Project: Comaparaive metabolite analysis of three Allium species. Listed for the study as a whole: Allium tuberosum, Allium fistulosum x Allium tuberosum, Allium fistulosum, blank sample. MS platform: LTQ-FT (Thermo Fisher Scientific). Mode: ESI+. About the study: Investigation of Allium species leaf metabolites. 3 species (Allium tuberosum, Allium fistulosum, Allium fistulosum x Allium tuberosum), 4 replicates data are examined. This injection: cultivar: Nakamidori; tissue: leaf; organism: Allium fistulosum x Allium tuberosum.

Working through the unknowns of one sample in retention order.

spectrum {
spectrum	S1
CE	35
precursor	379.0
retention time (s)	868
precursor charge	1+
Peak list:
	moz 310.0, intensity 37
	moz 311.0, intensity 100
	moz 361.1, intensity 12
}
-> Reads as inorganic or metal-containing ion. This scan alone may not settle the call.

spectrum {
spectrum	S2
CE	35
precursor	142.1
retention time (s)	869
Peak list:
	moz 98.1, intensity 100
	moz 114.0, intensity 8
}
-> Ion formula probably C6H12N3O+. This scan alone may not settle the call.

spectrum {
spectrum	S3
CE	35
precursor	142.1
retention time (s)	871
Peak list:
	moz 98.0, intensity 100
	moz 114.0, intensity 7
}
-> Ion formula probably C6H12N3O+. This scan alone may not settle the call.

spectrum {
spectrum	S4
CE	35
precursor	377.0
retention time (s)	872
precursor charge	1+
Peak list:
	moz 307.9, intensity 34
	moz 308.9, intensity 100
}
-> Reads as inorganic or metal-containing ion.

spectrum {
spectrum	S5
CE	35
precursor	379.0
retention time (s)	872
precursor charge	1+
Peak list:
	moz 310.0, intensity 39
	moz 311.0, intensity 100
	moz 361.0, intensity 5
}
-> Reads as inorganic or metal-containing ion. This scan alone may not settle the call.

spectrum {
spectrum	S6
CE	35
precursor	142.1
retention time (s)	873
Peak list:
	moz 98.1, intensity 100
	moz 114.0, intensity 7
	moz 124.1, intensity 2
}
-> Ion formula probably C6H12N3O+. This scan alone may not settle the call.

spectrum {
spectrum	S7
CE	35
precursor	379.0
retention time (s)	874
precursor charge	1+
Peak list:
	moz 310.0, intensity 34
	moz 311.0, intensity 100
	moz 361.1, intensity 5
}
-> Reads as inorganic or metal-containing ion. This scan alone may not settle the call.

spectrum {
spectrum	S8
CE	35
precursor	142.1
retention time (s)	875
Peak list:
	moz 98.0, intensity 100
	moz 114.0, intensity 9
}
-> Ion formula probably C6H12N3O+. This scan alone may not settle the call.

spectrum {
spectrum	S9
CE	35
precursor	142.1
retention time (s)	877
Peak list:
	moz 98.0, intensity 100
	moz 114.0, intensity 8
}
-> Ion formula probably C6H12N3O+. This scan alone may not settle the call. The spectrum may be mixed.

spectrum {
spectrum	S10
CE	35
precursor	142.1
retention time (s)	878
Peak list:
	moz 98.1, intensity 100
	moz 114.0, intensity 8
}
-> Ion formula probably C6H12N3O+. This scan alone may not settle the call.

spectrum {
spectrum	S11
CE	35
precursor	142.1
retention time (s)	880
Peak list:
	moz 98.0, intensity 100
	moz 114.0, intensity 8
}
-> Ion formula probably C6H12N3O+. This scan alone may not settle the call.

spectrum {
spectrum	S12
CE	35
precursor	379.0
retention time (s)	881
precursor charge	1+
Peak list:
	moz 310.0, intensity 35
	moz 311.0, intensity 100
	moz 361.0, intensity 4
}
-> Reads as inorganic or metal-containing ion. This scan alone may not settle the call.

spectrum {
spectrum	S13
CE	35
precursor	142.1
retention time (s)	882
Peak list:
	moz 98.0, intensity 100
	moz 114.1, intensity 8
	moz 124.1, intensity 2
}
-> Ion formula probably C6H12N3O+. This scan alone may not settle the call.

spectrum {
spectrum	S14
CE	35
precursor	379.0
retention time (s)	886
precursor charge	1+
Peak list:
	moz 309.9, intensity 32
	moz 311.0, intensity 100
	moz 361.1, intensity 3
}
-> Reads as inorganic or metal-containing ion. This scan alone may not settle the call.

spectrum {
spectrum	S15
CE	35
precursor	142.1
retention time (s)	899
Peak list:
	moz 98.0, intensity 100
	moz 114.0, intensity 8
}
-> Ion formula probably C6H12N3O+. This scan alone may not settle the call.
